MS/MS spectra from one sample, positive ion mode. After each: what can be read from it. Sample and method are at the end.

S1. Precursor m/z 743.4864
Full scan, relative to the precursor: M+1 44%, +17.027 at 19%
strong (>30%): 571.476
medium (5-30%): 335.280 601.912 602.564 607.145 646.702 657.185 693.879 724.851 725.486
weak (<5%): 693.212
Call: Tentative composition C40H72O10P+. Elutes at 43.9 min. Collision energy 35.
Annotated peaks: 571.476 C37H63O4+; 335.280 C18H39O5+

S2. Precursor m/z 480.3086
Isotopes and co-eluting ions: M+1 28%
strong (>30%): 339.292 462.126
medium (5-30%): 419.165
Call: Tentative composition C23H47NO7P+. A better scan would help confirm this. Much of the strong signal is not assigned to this ion. Elutes at 43.9 min. Collision energy 35.

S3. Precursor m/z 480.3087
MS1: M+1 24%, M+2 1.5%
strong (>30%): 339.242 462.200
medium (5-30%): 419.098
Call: Tentative composition C23H47NO7P+. Much of the strong signal is not assigned to this ion. Elutes at 43.9 min. Collision energy 35.

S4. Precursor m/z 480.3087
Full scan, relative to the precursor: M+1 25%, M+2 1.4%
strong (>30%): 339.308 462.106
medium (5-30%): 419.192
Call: Tentative composition C23H47NO7P+. A better scan would help confirm this. Confidence 0.70. Elutes at 44.0 min. Collision energy 35.

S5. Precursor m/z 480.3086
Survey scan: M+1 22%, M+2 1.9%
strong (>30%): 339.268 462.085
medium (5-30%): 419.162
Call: Tentative composition C23H47NO7P+. A better scan would help confirm this. Much of the strong signal is not assigned to this ion. Elutes at 44.0 min. Collision energy 35.

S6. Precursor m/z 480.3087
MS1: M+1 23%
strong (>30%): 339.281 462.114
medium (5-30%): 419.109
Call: Tentative composition C23H47NO7P+. A better scan would help confirm this. Much of the strong signal is not assigned to this ion. Elutes at 44.0 min. Collision energy 35.

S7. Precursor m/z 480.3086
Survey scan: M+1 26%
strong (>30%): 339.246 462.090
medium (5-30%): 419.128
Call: Tentative composition C23H47NO7P+. A better scan would help confirm this. Confidence 0.70. Elutes at 44.1 min. Collision energy 35.

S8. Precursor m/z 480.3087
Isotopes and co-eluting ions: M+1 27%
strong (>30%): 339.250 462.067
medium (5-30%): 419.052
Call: Tentative composition C23H47NO7P+. A better scan would help confirm this. Confidence 0.70. Elutes at 44.1 min. Collision energy 35.
Annotated peaks: 339.250 C20H35O4+

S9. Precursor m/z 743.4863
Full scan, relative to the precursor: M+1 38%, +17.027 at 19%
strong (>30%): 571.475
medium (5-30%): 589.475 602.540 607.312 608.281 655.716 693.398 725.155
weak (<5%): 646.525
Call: Tentative composition C40H72O10P+. Elutes at 44.3 min. Collision energy 35.
Annotated peaks: 589.475 C37H66O3P+; 571.475 C37H63O4+

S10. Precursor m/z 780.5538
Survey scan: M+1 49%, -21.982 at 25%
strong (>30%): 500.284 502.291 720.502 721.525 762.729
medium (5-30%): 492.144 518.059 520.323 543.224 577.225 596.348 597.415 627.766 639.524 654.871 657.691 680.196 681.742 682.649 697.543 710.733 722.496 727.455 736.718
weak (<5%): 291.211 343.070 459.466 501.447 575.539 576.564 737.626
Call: Tentative composition C42H80NNaO8P+. Elutes at 47.1 min. Collision energy 35.
Annotated peaks: 291.211 C22H27+

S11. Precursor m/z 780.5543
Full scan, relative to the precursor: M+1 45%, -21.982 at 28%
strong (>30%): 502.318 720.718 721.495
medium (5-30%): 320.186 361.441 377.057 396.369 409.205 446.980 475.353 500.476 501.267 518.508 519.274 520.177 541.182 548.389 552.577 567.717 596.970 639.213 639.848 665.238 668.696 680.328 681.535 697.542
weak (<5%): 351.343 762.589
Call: Tentative composition C42H80NNaO8P+. Another ion of the same compound would help confirm this. Elutes at 47.2 min. Collision energy 35.

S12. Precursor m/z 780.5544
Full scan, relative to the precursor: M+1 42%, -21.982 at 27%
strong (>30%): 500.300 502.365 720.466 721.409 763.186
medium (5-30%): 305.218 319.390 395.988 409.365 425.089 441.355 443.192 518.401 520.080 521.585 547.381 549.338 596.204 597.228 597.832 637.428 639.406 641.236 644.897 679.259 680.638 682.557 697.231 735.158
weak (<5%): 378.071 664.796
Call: Tentative composition C42H80NNaO8P+. Another ion of the same compound would help confirm this. Much of the strong signal is not assigned to this ion. Elutes at 47.2 min. Collision energy 35.

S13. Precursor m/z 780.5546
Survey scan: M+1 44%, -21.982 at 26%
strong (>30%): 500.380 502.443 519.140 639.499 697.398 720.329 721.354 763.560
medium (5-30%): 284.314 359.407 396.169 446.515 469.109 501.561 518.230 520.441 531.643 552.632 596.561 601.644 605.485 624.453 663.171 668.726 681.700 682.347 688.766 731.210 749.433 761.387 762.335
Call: Tentative composition C42H80NNaO8P+. Another ion of the same compound would help confirm this. Much of the strong signal is not assigned to this ion. Elutes at 47.2 min. Collision energy 35.

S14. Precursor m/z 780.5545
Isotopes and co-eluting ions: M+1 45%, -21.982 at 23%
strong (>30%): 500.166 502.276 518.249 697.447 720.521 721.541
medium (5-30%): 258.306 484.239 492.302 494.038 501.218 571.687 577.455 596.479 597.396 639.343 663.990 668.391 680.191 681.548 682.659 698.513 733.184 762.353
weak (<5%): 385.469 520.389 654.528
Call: Tentative composition C42H80NNaO8P+. Another ion of the same compound would help confirm this. Much of the strong signal is not assigned to this ion. Elutes at 47.3 min. Collision energy 35.

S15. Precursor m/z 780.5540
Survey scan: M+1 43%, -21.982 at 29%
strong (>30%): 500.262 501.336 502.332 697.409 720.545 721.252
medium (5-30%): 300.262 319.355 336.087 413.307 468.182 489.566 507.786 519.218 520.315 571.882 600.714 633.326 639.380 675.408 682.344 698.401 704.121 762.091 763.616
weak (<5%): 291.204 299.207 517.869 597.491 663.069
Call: Tentative composition C42H80NNaO8P+. Another ion of the same compound would help confirm this. Much of the strong signal is not assigned to this ion. Elutes at 47.3 min. Collision energy 35.

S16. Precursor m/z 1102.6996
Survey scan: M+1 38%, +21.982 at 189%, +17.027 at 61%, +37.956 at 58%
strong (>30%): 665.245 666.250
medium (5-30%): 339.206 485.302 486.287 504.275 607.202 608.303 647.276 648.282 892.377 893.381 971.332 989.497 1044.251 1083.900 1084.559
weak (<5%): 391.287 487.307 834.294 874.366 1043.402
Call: Tentatively Aureobasidin A, CCC(C)C1NC(=O)C2CCCN2C(=O)C(Cc2ccccc2)N(C)C(=O)C(Cc2ccccc2)NC(=O)C(C(C)C)N(C)C(=O)C(C(C)CC)OC(=O)C(C(C)(C)O)N(C)C(=O)C(CC(C)C)NC(=O)C(C(C)C)N(C)C1=O or a related isomer (C60H92N8O11, [M+H]+). The selected precursor is its M+1 isotope peak. Confidence 0.52. Elutes at 47.3 min. Collision energy 35.

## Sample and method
Organism listed for the study: Spinacia oleracea
Mass spectrometer: LTQ-FT (Thermo Fisher Scientific)
Run details: cultivar: Nihon; tissue: leaf; treatment: no film; organism: Spinacia oleracea
